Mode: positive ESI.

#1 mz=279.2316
149.024/100 81.070/51(C6H9+ loss of C12H22O2) 95.086/43(C7H11+ loss of C11H20O2) 67.055/38(C5H7+) 109.101/35(C8H13+ loss of C10H18O2) 169.123/33(C10H17O2+ loss of C8H14) 57.070/29(C4H9+) 279.232/25(C18H31O2+ (precursor)) 123.117/20(C9H15+ loss of C9H16O2) 69.070/13(C5H9+)
121.101/11 93.070/10(C7H9+ loss of C11H22O2) 135.117/10(C10H15+ loss of C8H16O2) 107.086/9(C8H11+ loss of C10H20O2) 127.112/9(C8H15O+ loss of C10H16O) 150.027/9 183.138/8(C11H19O2+ loss of C7H12) 71.086/6(C5H11+) 139.112/6(C9H15O+ loss of C9H16O) 83.086/6(C6H11+ loss of C12H20O2)
79.054/6(C6H7+) 137.133/5(C10H17+ loss of C8H14O2) 55.055/5(C4H7+) 261.221/5(C18H29O+ loss of H2O) 97.101/5(C7H13+ loss of C11H18O2) 119.086/4(C9H11+ loss of C9H20O2)
Result: Composition C18H31O2+; not identified further. Retention 263 s.

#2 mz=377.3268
89.060/100 71.086/75(C5H11+) 57.070/73(C4H9+) 85.101/50(C6H13+) 133.086/43 195.123/41(C8H19O5+ loss of C13H26) 177.112/9 151.097/7(C6H15O4+) 377.327/7(C21H45O5+ (precursor)) 107.070/6(C4H11O3+)
99.117/5(C7H15+) 69.070/4(C5H9+)
Result: Tentatively 2-[2-[2-(2-tridecoxyethoxy)ethoxy]ethoxy]ethanol, CCCCCCCCCCCCCOCCOCCOCCOCCO or a related isomer (C21H44O5, [M+H]+). Retention 275 s.
Candidates for C21H44O5 [M+H]+, with the chance of each: 2-[2-[2-(2-tridecoxyethoxy)ethoxy]ethoxy]ethanol, CCCCCCCCCCCCCOCCOCCOCCOCCO 0.58; something else 0.42

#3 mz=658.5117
89.060/100(C4H9O2+) 133.086/62(C6H13O3+) 57.070/46(C4H9+) 71.086/44(C5H11+) 85.101/30(C6H13+) 177.112/19(C8H17O4+) 87.044/9(C4H7O2+) 117.091/7(C6H13O2+) 73.065/7(C4H9O+) 69.070/6(C5H9+)
99.117/5(C7H15+) 111.117/4(C8H15+) 90.063/4
Result: Tentatively C13-Alcohol-10-ethoxylate, CCCCCCCCCCCCCOCCOCCOCCOCCOCCOCCOCCOCCOCCOCCO or a related isomer (C33H68O11, [M+NH4]+). Retention 269 s.
Candidates for C33H68O11 [M+NH4]+, with the chance of each: C13-Alcohol-10-ethoxylate, CCCCCCCCCCCCCOCCOCCOCCOCCOCCOCCOCCOCCOCCOCCO 0.38; CC(C)CCCCCCCCCCOCCOCCOCCOCCOCCOCCOCCOCCOCCOCCO 0.04; something else 0.58

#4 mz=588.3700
227.128/100(C12H19O4+) 125.096/77 189.112/54(C9H17O4+) 97.101/48(C7H13+) 81.070/46(C6H9+) 95.086/45(C7H11+) 245.138/38(C12H21O5+) 109.101/37(C8H13+) 107.086/34(C8H11+) 93.070/33(C7H9+)
83.086/30(C6H11+) 123.081/29 121.101/28 67.055/24(C5H7+) 133.101/24(C10H13+) 119.085/22(C9H11+) 137.096/21(C9H13O+) 163.112/20(C11H15O+) 151.112/20(C10H15O+) 213.113/19(C11H17O4+)
99.081/19(C6H11O+) 111.080/19(C7H11O+) 291.194/19(C18H27O3+) 149.096/18(C10H13O+) 79.055/18(C6H7+) 409.349/18(C29H45O+ loss of CH9NO9) 69.070/18(C5H9+) 149.060/16(C9H9O2+)
Result: C30H54NO10+; most likely C30H50O10 as [M+NH4]+. No structure assigned. Retention 227 s.

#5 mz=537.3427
89.060/100 125.096/94 227.128/94(C12H19O4+) 275.201/88(C18H27O2+) 97.101/80(C7H13+) 151.112/63(C10H15O+) 189.112/60(C9H17O4+) 71.086/58(C5H11+) 245.138/57(C12H21O5+) 149.060/56(C9H9O2+)
537.341/44(C30H49O8+ (precursor)) 133.086/43 87.044/40(C4H7O2+) 177.128/39(C12H17O+) 107.086/38(C8H11+) 121.065/37(C8H9O+) 81.070/37(C6H9+) 57.070/34(C4H9+) 67.055/30(C5H7+) 95.086/29(C7H11+)
109.101/27(C8H13+) 55.055/27(C4H7+) 93.070/26(C7H9+) 83.086/26(C6H11+) 119.086/23(C9H11+) 135.081/22(C9H11O+) 73.029/22(C3H5O2+) 80.055/21
Result: Tentative composition C30H49O8+. This scan alone may not settle the call. Retention 252 s.

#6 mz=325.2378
291.195/100(C18H27O3+ loss of CH6O) 99.081/70(C6H11O+) 71.086/54(C5H11+) 95.086/49(C7H11+) 85.065/44(C5H9O+) 81.070/38(C6H9+) 109.101/35(C8H13+) 273.185/30(C18H25O2+ loss of CH8O2) 207.138/29(C13H19O2+ loss of C6H14O2) 57.070/27(C4H9+)
93.070/24(C7H9+) 67.055/23(C5H7+) 137.096/22(C9H13O+ loss of C10H20O3) 245.190/21(C17H25O+ loss of C2H8O3) 141.091/21(C8H13O2+ loss of C11H20O2) 163.112/20(C11H15O+ loss of C8H18O3) 107.086/20(C8H11+) 325.237/19(C19H33O4+ (precursor)) 121.101/18 125.096/18
119.086/17(C9H11+) 155.107/16(C9H15O2+ loss of C10H18O2) 135.117/16(C10H15+ loss of C9H18O4) 97.101/15(C7H13+) 123.081/15 165.091/14(C10H13O2+ loss of C9H20O2) 83.086/14(C6H11+) 289.179/14
Result: Tentative composition C19H33O4+. Retention 222 s.

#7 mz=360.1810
163.076/100(C10H11O2+ loss of C10H15NO3) 105.034/39(C7H5O+) 164.079/11
Result: [M+NH4]+ of C20H22O5; best candidate, uncertain: Di(propylene glycol) dibenzoate, CC(COCC(C)OC(=O)c1ccccc1)OC(=O)c1ccccc1. Retention 257 s.
Candidates for C20H22O5 [M+NH4]+, with the chance of each: Di(propylene glycol) dibenzoate, CC(COCC(C)OC(=O)c1ccccc1)OC(=O)c1ccccc1 0.63; 2-(2-benzoyloxypropoxy)propyl benzoate, CC(COC(=O)c1ccccc1)OCC(C)OC(=O)c1ccccc1 0.14; 2-(1-benzoyloxypropan-2-yloxy)propyl benzoate, CC(COC(=O)c1ccccc1)OC(C)COC(=O)c1ccccc1 0.06; 3-(3-benzoyloxypropoxy)propyl benzoate, O=C(OCCCOCCCOC(=O)c1ccccc1)c1ccccc1 0.04; something else 0.13

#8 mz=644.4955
89.060/100(C4H9O2+) 133.086/46(C6H13O3+) 71.086/26(C5H11+) 57.070/26(C4H9+) 85.101/17(C6H13+) 177.113/12(C8H17O4+) 87.044/8(C4H7O2+) 73.065/8(C4H9O+) 117.091/7(C6H13O2+) 97.101/5(C7H13+)
90.063/4 447.347/4 257.248/4(C16H33O2+)
Result: Tentatively CCCCCCCCCCCCOCCOCCOCCOCCOCCOCCOCCOCCOCCOCCO or a related isomer (C32H66O11, [M+NH4]+). Retention 273 s.
Candidates for C32H66O11 [M+NH4]+, with the chance of each: CCCCCCCCCCCCOCCOCCOCCOCCOCCOCCOCCOCCOCCOCCO 0.54; something else 0.46

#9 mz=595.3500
595.348/100(C32H51O10+ (precursor)) 125.096/21 351.214/19 89.060/15(C4H9O2+) 95.086/15(C7H11+) 109.101/14(C8H13+) 107.086/13(C8H11+) 407.244/13(C23H35O6+ loss of C9H16O4) 227.128/12(C12H19O4+) 93.070/12(C7H9+)
81.070/12(C6H9+) 121.101/10 123.081/9 133.086/9(C6H13O3+) 83.086/9(C6H11+) 189.112/9(C9H17O4+) 109.065/9(C7H9O+) 149.097/8(C10H13O+) 140.068/8 119.086/8(C9H11+)
163.112/8(C11H15O+) 135.081/8(C9H11O+) 111.081/8(C7H11O+) 155.106/7(C9H15O2+) 165.091/7(C10H13O2+) 97.101/7(C7H13+) 99.044/7(C5H7O2+) 167.107/7(C10H15O2+)
Result: Tentative composition C32H51O10+. This scan alone may not settle the call. Retention 211 s.

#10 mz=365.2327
193.123/100(C12H17O2+ loss of C9H16O3) 365.232/24(C21H33O5+ (precursor)) 194.126/13 237.110/10 249.110/10 291.195/7(C18H27O3+ loss of C3H6O2) 71.086/7(C5H11+) 99.081/6(C6H11O+) 165.091/6(C10H13O2+) 211.094/5
Result: Tentative composition C21H33O5+. This scan alone may not settle the call. Retention 224 s.

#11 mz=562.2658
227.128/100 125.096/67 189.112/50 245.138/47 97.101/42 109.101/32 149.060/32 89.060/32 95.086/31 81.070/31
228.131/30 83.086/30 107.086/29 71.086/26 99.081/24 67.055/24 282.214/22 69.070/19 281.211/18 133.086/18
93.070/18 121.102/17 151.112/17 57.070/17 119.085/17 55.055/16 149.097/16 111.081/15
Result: By mass alone: 151.112 C10H15O+, 133.086 C6H13O3+, 119.085 C9H11+, 109.101 C8H13+, 107.086 C8H11+, 97.101 C7H13+, 95.086 C7H11+, 93.070 C7H9+, 89.060 C4H9O2+, 83.086 C6H11+, 81.070 C6H9+, 71.086 C5H11+, 69.070 C5H9+, 67.055 C5H7+, 57.070 C4H9+, 55.055 C4H7+. Retention 242 s.

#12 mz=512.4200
89.060/100(C4H9O2+) 133.086/64(C6H13O3+) 57.070/46(C4H9+) 71.086/37(C5H11+) 85.101/31(C6H13+) 177.112/18(C8H17O4+) 327.201/10(C14H31O8+ loss of C12H27N) 495.390/10(C26H55O8+ loss of NH3) 99.117/7(C7H15+) 97.101/6(C7H13+)
111.117/6(C8H15+) 87.044/5(C4H7O2+) 117.091/5(C6H13O2+) 73.065/5(C4H9O+) 69.070/4(C5H9+)
Result: Tentatively Dodecylheptaglycol, CCCCCCCCCCCCOCCOCCOCCOCCOCCOCCOCCO or a related isomer (C26H54O8, [M+NH4]+). Retention 262 s.
Candidates for C26H54O8 [M+NH4]+, with the chance of each: Dodecylheptaglycol, CCCCCCCCCCCCOCCOCCOCCOCCOCCOCCOCCO 0.54; something else 0.46

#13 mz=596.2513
89.060/100(C4H9O2+) 87.044/60(C4H7O2+) 133.086/51(C6H13O3+) 71.086/42(C5H11+) 93.070/31(C7H9+) 365.136/30(C22H21O5+) 121.065/30(C8H9O+) 149.059/29(C9H9O2+) 57.070/28(C4H9+) 95.086/28(C7H11+)
125.097/25 121.101/23 81.070/23(C6H9+) 109.102/23(C8H13+) 73.029/23(C3H5O2+) 107.085/19(C8H11+) 85.101/19(C6H13+) 119.086/19(C9H11+) 177.113/18(C8H17O4+) 67.055/18(C5H7+)
135.080/18(C9H11O+) 163.112/16(C11H15O+) 109.065/15(C7H9O+) 97.101/15(C7H13+) 99.044/15(C5H7O2+) 69.070/14(C5H9+) 147.080/13(C10H11O+) 131.071/13(C6H11O3+)
Result: Tentative composition C32H38NO10+. This spectrum alone may not be enough to confirm it. Retention 251 s.

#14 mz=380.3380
89.060/100 133.086/39 57.070/32(C4H9+) 195.123/31(C8H19O5+ loss of C12H27N) 71.086/28(C5H11+) 363.312/26(C20H43O5+ loss of NH3) 85.101/19(C6H13+) 177.113/9 107.070/7(C4H11O3+) 151.097/7(C6H15O4+)
90.063/6 364.314/6
Result: [M+NH4]+ of C20H42O5; probably 3,6,9,12-Tetraoxatetracosan-1-ol, CCCCCCCCCCCCOCCOCCOCCOCCO or a near isomer. Retention 278 s.
Candidates for C20H42O5 [M+NH4]+, with the chance of each: 3,6,9,12-Tetraoxatetracosan-1-ol, CCCCCCCCCCCCOCCOCCOCCOCCO 0.79; 2-[2-[2-[2-(5-methylundecoxy)ethoxy]ethoxy]ethoxy]ethanol, CCCCCCC(C)CCCCOCCOCCOCCOCCO 0.05; something else 0.16

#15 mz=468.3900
89.060/100 133.086/59 57.070/44(C4H9+) 71.086/39(C5H11+) 85.101/29(C6H13+) 177.112/18 283.175/17(C12H27O7+ loss of C12H27N) 451.363/16(C24H51O7+ loss of NH3) 97.101/7(C7H13+) 99.117/6(C7H15+)
111.117/5(C8H15+) 69.070/5(C5H9+) 452.367/5 83.086/5(C6H11+)
Result: Tentatively Hexaethylene glycol monododecyl ether, CCCCCCCCCCCCOCCOCCOCCOCCOCCOCCO or a related isomer (C24H50O7, [M+NH4]+). Likely class: Organooxygen compounds. Retention 262 s.
Candidates for C24H50O7 [M+NH4]+, with the chance of each: Hexaethylene glycol monododecyl ether, CCCCCCCCCCCCOCCOCCOCCOCCOCCOCCO 0.57; something else 0.43

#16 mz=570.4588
89.060/100(C4H9O2+) 133.086/62(C6H13O3+) 71.086/47(C5H11+) 57.070/45(C4H9+) 85.101/29(C6H13+) 177.113/18(C8H17O4+) 87.044/6(C4H7O2+) 117.091/5(C6H13O2+) 371.228/5(C16H35O9+ loss of C13H29N) 69.070/5(C5H9+)
553.432/5(C29H61O9+ loss of NH3) 73.065/4(C4H9O+) 111.117/4(C8H15+) 90.063/4 99.117/4(C7H15+) 134.090/4
Result: Tentatively CCCCCCCCCCCCCOCCOCCOCCOCCOCCOCCOCCOCCO or a related isomer (C29H60O9, [M+NH4]+). Likely class: Organooxygen compounds. Retention 269 s.
Candidates for C29H60O9 [M+NH4]+, with the chance of each: CCCCCCCCCCCCCOCCOCCOCCOCCOCCOCCOCCOCCO 0.41; CC(C)CCCCCCCCCCOCCOCCOCCOCCOCCOCCOCCOCCO 0.10; something else 0.49

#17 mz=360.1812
163.075/100(C10H11O2+ loss of C10H15NO3) 105.033/49(C7H5O+) 164.079/11
Result: [M+NH4]+ of C20H22O5; best candidate, uncertain: Di(propylene glycol) dibenzoate, CC(COCC(C)OC(=O)c1ccccc1)OC(=O)c1ccccc1. Likely class: Benzene and substituted derivatives. Retention 247 s.
Candidates for C20H22O5 [M+NH4]+, with the chance of each: Di(propylene glycol) dibenzoate, CC(COCC(C)OC(=O)c1ccccc1)OC(=O)c1ccccc1 0.63; 2-(2-benzoyloxypropoxy)propyl benzoate, CC(COC(=O)c1ccccc1)OCC(C)OC(=O)c1ccccc1 0.14; 2-(1-benzoyloxypropan-2-yloxy)propyl benzoate, CC(COC(=O)c1ccccc1)OC(C)COC(=O)c1ccccc1 0.06; 3-(3-benzoyloxypropoxy)propyl benzoate, O=C(OCCCOCCCOC(=O)c1ccccc1)c1ccccc1 0.04; something else 0.13

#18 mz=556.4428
89.060/100(C4H9O2+) 133.086/60(C6H13O3+) 57.070/38(C4H9+) 71.086/37(C5H11+) 85.101/29(C6H13+) 177.112/18(C8H17O4+) 99.117/7(C7H15+) 117.091/6(C6H13O2+) 87.044/6(C4H7O2+) 97.101/6(C7H13+)
111.117/5(C8H15+) 73.065/5(C4H9O+) 539.416/5(C28H59O9+ loss of NH3) 371.228/5(C16H35O9+ loss of C12H27N) 69.070/4(C5H9+)
Result: [M+NH4]+ of C28H58O9; probably Octaethylene glycol monododecyl ether, CCCCCCCCCCCCOCCOCCOCCOCCOCCOCCOCCOCCO or a near isomer. Retention 262 s.
Candidates for C28H58O9 [M+NH4]+, with the chance of each: Octaethylene glycol monododecyl ether, CCCCCCCCCCCCOCCOCCOCCOCCOCCOCCOCCOCCO 0.74; something else 0.26

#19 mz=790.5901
89.060/100(C4H9O2+) 133.086/54(C6H13O3+) 57.070/39(C4H9+) 71.086/39(C5H11+) 85.101/26(C6H13+) 177.113/16(C8H17O4+) 87.044/14(C4H7O2+) 117.091/11(C6H13O2+) 73.065/9(C4H9O+) 69.070/5(C5H9+)
99.117/4(C7H15+)
Result: C39H84NO14+; most likely C39H80O14 as [M+NH4]+. No structure assigned. Retention 268 s.
Candidates for C39H80O14 [M+NH4]+, with the chance of each: CCCCCCCCCCCCCOCCOCCOCCOCCOCCOCCOCCOCCOCCOCCOCCOCCOCCO 0.26; CC(C)CCCCCCCCCCOCCOCCOCCOCCOCCOCCOCCOCCOCCOCCOCCOCCOCCO 0.05; something else 0.69

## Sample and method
Species: Homo sapiens
Instrument: Q Exactive
Study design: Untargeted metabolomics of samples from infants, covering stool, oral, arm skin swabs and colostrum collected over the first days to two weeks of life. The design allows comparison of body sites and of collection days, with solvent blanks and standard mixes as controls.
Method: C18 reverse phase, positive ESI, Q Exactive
Time: day 4
Extract: ethanol-water (9:1)
Material: arm skin swab
